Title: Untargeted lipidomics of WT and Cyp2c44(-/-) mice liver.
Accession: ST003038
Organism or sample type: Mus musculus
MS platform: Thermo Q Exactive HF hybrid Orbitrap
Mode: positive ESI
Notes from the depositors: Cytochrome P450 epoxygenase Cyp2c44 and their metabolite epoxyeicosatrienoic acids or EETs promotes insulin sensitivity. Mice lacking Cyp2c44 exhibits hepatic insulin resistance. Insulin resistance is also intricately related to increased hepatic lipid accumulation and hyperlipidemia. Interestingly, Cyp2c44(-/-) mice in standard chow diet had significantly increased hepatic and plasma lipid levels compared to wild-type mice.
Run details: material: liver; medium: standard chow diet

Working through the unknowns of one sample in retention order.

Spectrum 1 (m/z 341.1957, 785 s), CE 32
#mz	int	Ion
67.054	28	C5H7+
69.070	34	C5H9+
81.070	27	C6H9+
95.086	51	C7H11+
97.065	88	C6H9O+
99.044	43	C5H7O2+
107.085	28	C8H11+
109.065	41	C7H9O+
109.101	51	C8H13+
113.060	36	C6H9O2+
123.080	93
137.058	39
137.096	37	C9H13O+
139.075	37	C8H11O2+
181.083	30
183.063	29
209.079	54
341.197	100	C18H29O6+ precursor
Best ion formula, uncertain: C18H29O6+. Another ion of the same compound would help confirm this. (p = 0.88) The spectrum may be mixed.

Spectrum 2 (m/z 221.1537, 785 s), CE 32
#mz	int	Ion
90.977	13
95.085	5	C7H11+
105.069	6	C8H9+
109.064	9	C7H9O+
111.044	6	C6H7O2+
119.085	9	C9H11+
121.101	9
123.080	20
133.101	13	C10H13+ loss of C4H8O2
147.117	5	C11H15+ loss of C3H6O2
151.075	10	C9H11O2+ loss of C5H10
161.095	10	C11H13O+ loss of C3H8O
161.132	23	C12H17+ loss of C2H4O2
165.054	5
175.111	7	C12H15O+ loss of C2H6O
179.106	9	C11H15O2+ loss of C3H6
203.142	5	C14H19O+ loss of H2O
221.153	100	C14H21O2+ precursor
Likely formula C14H20O2 ([M+H]+, ion C14H21O2+). (p = 0.70)

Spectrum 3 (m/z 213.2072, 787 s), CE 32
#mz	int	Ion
84.081	15	C5H10N+
85.076	56	C4H9N2+
93.070	16	C7H9+
95.049	17
97.065	13
107.085	27	C8H11+
109.065	40
111.080	13
112.112	84	C7H14N+
121.101	12
129.138	100	C7H17N2+ loss of C4H8N2
137.096	18
141.000	25
153.091	20
158.027	20
177.091	14
195.138	18
213.207	76	C11H25N4+ precursor
Best ion formula, uncertain: C11H25N4+. (p = 0.78) The spectrum may be mixed.

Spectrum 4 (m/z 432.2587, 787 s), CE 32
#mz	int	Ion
59.049	25	C3H7O+
81.070	26	C6H9+
95.085	25	C7H11+
97.065	100	C6H9O+
99.044	77	C5H7O2+
101.060	24	C5H9O2+
109.065	49	C7H9O+
111.044	44	C6H7O2+
111.081	58	C7H11O+
113.060	60	C6H9O2+
115.075	38	C6H11O2+
123.081	62
127.075	26	C7H11O2+
137.096	37	C9H13O+
141.091	25	C8H13O2+
169.086	53	C9H13O3+
171.102	24	C9H15O3+
432.261	56	C21H38NO8+ precursor
Likely formula C21H34O8 ([M+NH4]+, ion C21H38NO8+). (p = 0.77)

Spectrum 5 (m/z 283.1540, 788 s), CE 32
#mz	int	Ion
69.070	24	C5H9+
95.085	42	C7H11+
97.065	48	C6H9O+
109.065	28	C7H9O+
109.101	32	C8H13+
111.044	39	C6H7O2+
111.080	24	C7H11O+
113.059	31	C6H9O2+
121.101	27
123.080	81
137.096	37	C9H13O+
139.075	27	C8H11O2+
179.107	29	C11H15O2+
225.112	23	C12H17O4+ loss of C3H6O
265.144	27	C15H21O4+ loss of H2O
265.181	28
265.216	24
283.153	100	C15H23O5+ precursor
Likely formula C15H22O5 ([M+H]+, ion C15H23O5+). (p = 0.74) The spectrum may be mixed.
Ranked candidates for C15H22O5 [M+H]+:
- artemisinin, CC1CCC2C(C)C(=O)OC3OC4(C)CCC1C32OO4: 0.28
- CC(C=CC1(O)C2(C)COC1(C)CC(O)C2)=CC(=O)O: 0.09
- CC1CCC23OOC(C)(O2)C2OC3(C1)C(C)C(=O)C2C: 0.05
- something else: 0.58

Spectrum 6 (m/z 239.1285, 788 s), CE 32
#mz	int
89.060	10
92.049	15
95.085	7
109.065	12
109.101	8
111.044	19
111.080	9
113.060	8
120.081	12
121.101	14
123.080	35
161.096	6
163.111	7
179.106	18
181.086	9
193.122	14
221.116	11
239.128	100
Losses from the precursor: CH2O2 to 193.122, C2H4O2 to 179.106. Tentative formulas, best first: C13H19O4+, score 0.93. Top candidate: [M+H]+ of C13H18O4. If C13H19O4+: fragments: 221.116 C13H17O3+, 193.122 C12H17O2+, 181.086 C10H13O3+, 179.106 C11H15O2+, 163.111 C11H15O+, 161.096 C11H13O+, 113.060 C6H9O2+, 111.080 C7H11O+, 111.044 C6H7O2+, 109.101 C8H13+, 109.065 C7H9O+, 95.085 C7H11+, 89.060 C4H9O2+. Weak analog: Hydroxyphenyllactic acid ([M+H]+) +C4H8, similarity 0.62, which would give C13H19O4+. The spectrum may be mixed.

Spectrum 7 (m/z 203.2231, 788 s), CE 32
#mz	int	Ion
58.065	6	C3H8N+
72.081	4
84.081	9	C5H10N+
112.112	70
129.138	100	C7H17N2+ loss of C3H10N2
142.159	3
143.162	6
203.222	37	C10H27N4+ precursor
Likely formula C10H26N4 ([M+H]+, ion C10H27N4+). Likely class: Organonitrogen compounds. (p = 1.00).
Ranked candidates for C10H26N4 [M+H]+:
- Spermine, NCCCNCCCCNCCCN: 0.30
- something else: 0.70

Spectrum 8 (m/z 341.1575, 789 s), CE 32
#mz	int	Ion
57.070	11	C4H9+
95.086	18	C7H11+
97.065	35	C6H9O+
99.044	14	C5H7O2+
101.060	12	C5H9O2+
109.065	12	C7H9O+
109.101	17	C8H13+
111.044	12	C6H7O2+
113.060	13	C6H9O2+
121.101	11
123.080	32
125.060	11	C7H9O2+
137.057	17	C6H10NaO2+
137.096	12	C9H13O+
209.078	15	C9H14NaO4+
214.078	14
323.185	11
341.155	100	C15H26NaO7+ precursor
Likely formula C15H26O7 ([M+Na]+, ion C15H26NaO7+). A better scan would help confirm this. (p = 0.72) The spectrum may be mixed.

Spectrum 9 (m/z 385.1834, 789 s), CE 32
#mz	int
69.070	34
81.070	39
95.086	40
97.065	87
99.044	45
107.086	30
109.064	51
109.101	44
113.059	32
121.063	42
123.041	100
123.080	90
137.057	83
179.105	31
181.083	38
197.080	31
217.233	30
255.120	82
Small ions: 109.101 C8H13+, 107.086 C8H11+, 95.086 C7H11+, 81.070 C6H9+, 69.070 C5H9+. Tentative formulas, best first: C17H30NaO8+, score 0.21. The spectrum may be mixed.

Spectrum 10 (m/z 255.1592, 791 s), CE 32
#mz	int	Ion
95.085	73	C7H11+
97.065	88	C6H9O+
99.044	61	C5H7O2+
109.065	29	C7H9O+
109.101	49	C8H13+
111.044	100	C6H7O2+
121.101	47
123.080	87
137.096	46	C9H13O+
139.112	28	C9H15O+
167.106	47	C10H15O2+ loss of C4H8O2
177.091	29	C11H13O2+ loss of C3H10O2
179.106	38	C11H15O2+ loss of C3H8O2
191.107	28	C12H15O2+ loss of C2H8O2
209.117	27	C12H17O3+ loss of C2H6O
219.102	34
237.111	29
237.185	46
Likely formula C14H22O4 ([M+H]+, ion C14H23O4+). (p = 0.77) The spectrum may be mixed.

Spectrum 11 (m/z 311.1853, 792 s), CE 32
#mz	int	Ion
69.070	54	C5H9+
81.070	39	C6H9+
95.085	58	C7H11+
97.065	60	C6H9O+
99.044	38	C5H7O2+
107.085	33	C8H11+
109.101	63	C8H13+
111.080	30	C7H11O+
113.059	27	C6H9O2+
121.101	32
123.041	34
123.080	100
123.117	39
125.096	26	C8H13O+
137.096	33	C9H13O+
293.174	28	C17H25O4+ loss of H2O
293.211	45
311.184	93	C17H27O5+ precursor
Best ion formula, uncertain: C17H27O5+. (p = 0.80) The spectrum may be mixed.

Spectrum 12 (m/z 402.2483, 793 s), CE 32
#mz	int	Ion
93.070	22	C7H9+
95.085	23	C7H11+
97.065	57	C6H9O+
99.044	100	C5H7O2+
100.112	36
109.065	34	C7H9O+
109.101	21	C8H13+
111.080	40	C7H11O+
113.059	41	C6H9O2+
115.075	23	C6H11O2+
121.101	29
123.080	81
137.096	25	C9H13O+
139.075	22	C8H11O2+
157.086	29	C8H13O3+
169.086	42	C9H13O3+
367.169	25
385.180	26
Best ion formula, uncertain: C20H36NO7+. (p = 0.68)

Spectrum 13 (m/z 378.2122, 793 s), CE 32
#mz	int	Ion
55.054	18	C4H7+
57.034	25	C3H5O+
59.049	16	C3H7O+
67.054	11	C5H7+
71.049	24	C4H7O+
73.065	11	C4H9O+
85.065	20	C5H9O+
95.085	14	C7H11+
97.065	54	C6H9O+
99.044	51	C5H7O2+
101.059	29	C5H9O2+
109.065	11	C7H9O+
111.080	20	C7H11O+
113.059	24	C6H9O2+
115.075	20	C6H11O2+
123.080	23
141.090	11	C8H13O2+
378.211	100	C17H32NO8+ precursor
Best ion formula, uncertain: C17H32NO8+. A better scan would help confirm this. (p = 0.85)

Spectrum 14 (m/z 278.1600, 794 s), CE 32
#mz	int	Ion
69.070	11	C5H9+
81.069	10	C6H9+
97.065	100	C6H9O+
101.060	22	C5H9O2+
109.065	12	C7H9O+
113.059	11	C6H9O2+
115.075	100	C6H11O2+
117.054	12	C5H9O3+
123.080	18
125.059	37	C7H9O2+
143.070	17	C7H11O3+
155.107	10	C9H15O2+
164.106	10	C10H14NO+
165.090	14	C10H13O2+
169.086	26	C9H13O3+
215.127	13	C11H19O4+ loss of CH5NO2
243.121	19	C12H19O5+ loss of H2O + NH3
260.164	13
Likely formula C12H20O6 ([M+NH4]+, ion C12H24NO6+). (p = 0.88)

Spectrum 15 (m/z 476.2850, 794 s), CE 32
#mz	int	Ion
93.069	21	C7H9+
95.049	23	C6H7O+
95.085	25	C7H11+
97.065	100	C6H9O+
99.044	82	C5H7O2+
100.112	29
101.059	28	C5H9O2+
109.065	40	C7H9O+
109.101	19	C8H13+
111.080	28	C7H11O+
113.059	50	C6H9O2+
115.075	28	C6H11O2+
121.101	18
123.080	57
157.086	24	C8H13O3+
169.086	29	C9H13O3+
459.270	21
476.290	19	C23H42NO9+ precursor
Best ion formula, uncertain: C23H42NO9+. (p = 0.55)

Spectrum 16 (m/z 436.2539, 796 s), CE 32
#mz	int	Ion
55.054	26	C4H7+
57.034	18	C3H5O+
59.049	18	C3H7O+
69.070	19	C5H9+
71.049	22	C4H7O+
73.065	17	C4H9O+
95.049	14	C6H7O+
95.086	19	C7H11+
97.065	100	C6H9O+
99.044	93	C5H7O2+
101.060	33	C5H9O2+
111.080	25	C7H11O+
113.059	46	C6H9O2+
115.075	20	C6H11O2+
123.080	39
157.086	24	C8H13O3+
215.946	17
436.254	50	C20H38NO9+ precursor
Likely formula C20H34O9 ([M+NH4]+, ion C20H38NO9+). (p = 0.84)

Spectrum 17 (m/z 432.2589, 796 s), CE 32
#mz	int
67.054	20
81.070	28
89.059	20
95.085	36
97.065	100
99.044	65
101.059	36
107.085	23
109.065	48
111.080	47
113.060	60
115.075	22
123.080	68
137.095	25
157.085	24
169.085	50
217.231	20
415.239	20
Tentative formulas, best first: C21H38NO8+, score 0.62. Top candidate: [M+NH4]+ of C21H34O8. If C21H38NO8+: main product ions: 169.085 C9H13O3+, 157.085 C8H13O3+, 137.095 C9H13O+, 115.075 C6H11O2+, 113.060 C6H9O2+, 111.080 C7H11O+, 109.065 C7H9O+, 107.085 C8H11+, 101.059 C5H9O2+, 99.044 C5H7O2+, 97.065 C6H9O+, 95.085 C7H11+, 89.059 C4H9O2+, 81.070 C6H9+, 67.054 C5H7+.

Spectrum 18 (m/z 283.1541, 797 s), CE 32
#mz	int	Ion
69.070	22	C5H9+
81.070	28	C6H9+
95.085	35	C7H11+
97.065	44	C6H9O+
107.085	21	C8H11+
109.065	22	C7H9O+
109.101	34	C8H13+
111.044	31	C6H7O2+
111.080	23	C7H11O+
113.059	32	C6H9O2+
121.101	21
123.080	73
137.096	37	C9H13O+
179.107	22	C11H15O2+
225.111	26	C12H17O4+ loss of C3H6O
265.143	22	C15H21O4+ loss of H2O
265.180	30
283.153	100	C15H23O5+ precursor
Likely formula C15H22O5 ([M+H]+, ion C15H23O5+). (p = 0.74) The spectrum may be mixed.
Ranked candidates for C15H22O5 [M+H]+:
- artemisinin, CC1CCC2C(C)C(=O)OC3OC4(C)CCC1C32OO4: 0.29
- CC(C=CC1(O)C2(C)COC1(C)CC(O)C2)=CC(=O)O: 0.09
- CC1CCC23OOC(C)(O2)C2OC3(C1)C(C)C(=O)C2C: 0.05
- something else: 0.57

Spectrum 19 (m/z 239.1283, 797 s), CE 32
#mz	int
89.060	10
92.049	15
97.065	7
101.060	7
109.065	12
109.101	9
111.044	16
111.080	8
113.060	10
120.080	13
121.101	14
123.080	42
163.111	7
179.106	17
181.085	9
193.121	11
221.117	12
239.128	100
Losses from the precursor: C2H4O2 to 179.106. Tentative formulas, best first: C13H19O4+, score 0.92. Top candidate: [M+H]+ of C13H18O4. If C13H19O4+: main product ions: 221.117 C13H17O3+, 193.121 C12H17O2+, 181.085 C10H13O3+, 179.106 C11H15O2+, 163.111 C11H15O+, 113.060 C6H9O2+, 111.080 C7H11O+, 111.044 C6H7O2+, 109.101 C8H13+, 109.065 C7H9O+, 101.060 C5H9O2+, 97.065 C6H9O+, 89.060 C4H9O2+. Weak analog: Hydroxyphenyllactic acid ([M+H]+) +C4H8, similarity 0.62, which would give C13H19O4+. The spectrum may be mixed.

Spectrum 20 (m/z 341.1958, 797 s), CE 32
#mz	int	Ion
69.070	33	C5H9+
95.085	36	C7H11+
97.065	83	C6H9O+
99.044	31	C5H7O2+
101.059	25	C5H9O2+
109.065	33	C7H9O+
109.101	34	C8H13+
111.080	31	C7H11O+
113.060	31	C6H9O2+
115.075	27	C6H11O2+
121.101	31
123.042	27
123.080	73
137.057	34
137.096	39	C9H13O+
139.075	24	C8H11O2+
209.078	58
341.197	100	C18H29O6+ precursor
Best ion formula, uncertain: C18H29O6+. A better scan would help confirm this. (p = 0.78) The spectrum may be mixed.

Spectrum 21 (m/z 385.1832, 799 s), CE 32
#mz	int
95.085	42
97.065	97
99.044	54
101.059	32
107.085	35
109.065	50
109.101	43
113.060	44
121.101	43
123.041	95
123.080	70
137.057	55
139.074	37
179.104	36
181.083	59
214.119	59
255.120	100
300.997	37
Small ions: 109.101 C8H13+, 107.085 C8H11+, 95.085 C7H11+. Tentative formulas, best first: C17H30NaO8+, score 0.19. The spectrum may be mixed.

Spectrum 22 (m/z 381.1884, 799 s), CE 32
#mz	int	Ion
69.070	9	C5H9+
81.069	6	C6H9+
83.085	7	C6H11+
95.086	8	C7H11+
97.065	16	C6H9O+
99.044	8	C5H7O2+
101.059	7	C5H9O2+
109.101	6	C8H13+
113.059	6	C6H9O2+
121.100	7
123.042	9	C5H8NaO2+
123.080	16
137.058	8	C6H10NaO2+
179.104	8	C9H16NaO2+
193.082	7	C9H14NaO3+
209.078	12	C9H14NaO4+
267.120	8	C12H20NaO5+
381.189	100	C18H30NaO7+ precursor
Best ion formula, uncertain: C18H30NaO7+. (p = 0.63) The spectrum may be mixed.

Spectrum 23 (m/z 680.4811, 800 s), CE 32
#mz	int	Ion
57.070	20	C4H9+
89.060	11
97.065	9	C6H9O+
98.102	5
99.044	7
123.080	7
217.230	7
273.220	5	C19H29O+
327.078	46
383.140	58	C22H24O4P+
439.203	33	C26H32O4P+
495.186	8
495.264	82	C30H40O4P+
551.327	55	C34H48O4P+
555.228	6
607.388	25	C38H56O4P+ loss of C4H11N
663.453	100	C42H64O4P+ loss of NH3
664.452	8	C41H63NO4P+ loss of CH4
Tentatively Tris(2,4-di-tert-butylphenyl)phosphate, CC(C)(C)c1ccc(OP(=O)(Oc2ccc(C(C)(C)C)cc2C(C)(C)C)Oc2ccc(C(C)(C)C)cc2C(C)(C)C)c(C(C)(C)C)c1 (C42H63O4P, [M+NH4]+). (p = 0.57).
Ranked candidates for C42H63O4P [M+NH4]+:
- Tris(2,4-di-tert-butylphenyl)phosphate, CC(C)(C)c1ccc(OP(=O)(Oc2ccc(C(C)(C)C)cc2C(C)(C)C)Oc2ccc(C(C)(C)C)cc2C(C)(C)C)c(C(C)(C)C)c1: 0.57
- something else: 0.43

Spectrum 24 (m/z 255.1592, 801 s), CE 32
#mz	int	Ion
95.085	63	C7H11+
97.065	89	C6H9O+
99.044	64	C5H7O2+
101.060	32	C5H9O2+
107.086	33	C8H11+
109.101	54	C8H13+
111.044	100	C6H7O2+
121.101	55
123.080	89
137.096	50	C9H13O+
139.111	39	C9H15O+
167.107	57	C10H15O2+ loss of C4H8O2
179.107	30	C11H15O2+ loss of C3H8O2
191.106	36	C12H15O2+ loss of C2H8O2
209.117	34	C12H17O3+ loss of C2H6O
219.102	41
237.112	38
237.185	55
Likely formula C14H22O4 ([M+H]+, ion C14H23O4+). (p = 0.77) The spectrum may be mixed.

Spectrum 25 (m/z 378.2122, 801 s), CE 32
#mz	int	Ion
55.054	16	C4H7+
57.034	24	C3H5O+
59.049	17	C3H7O+
71.049	26	C4H7O+
73.065	13	C4H9O+
83.049	11	C5H7O+
85.065	20	C5H9O+
95.085	14	C7H11+
97.065	50	C6H9O+
99.044	48	C5H7O2+
101.060	23	C5H9O2+
109.065	10	C7H9O+
111.080	18	C7H11O+
113.060	26	C6H9O2+
115.075	21	C6H11O2+
123.080	15
141.091	12	C8H13O2+
378.211	100	C17H32NO8+ precursor
Likely formula C17H28O8 ([M+NH4]+, ion C17H32NO8+). A better scan would help confirm this. (p = 0.72).
Ranked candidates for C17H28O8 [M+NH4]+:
- C(OCC(COCC1CO1)(COCC1CO1)COCC1CO1)C1CO1: 0.16
- something else: 0.84
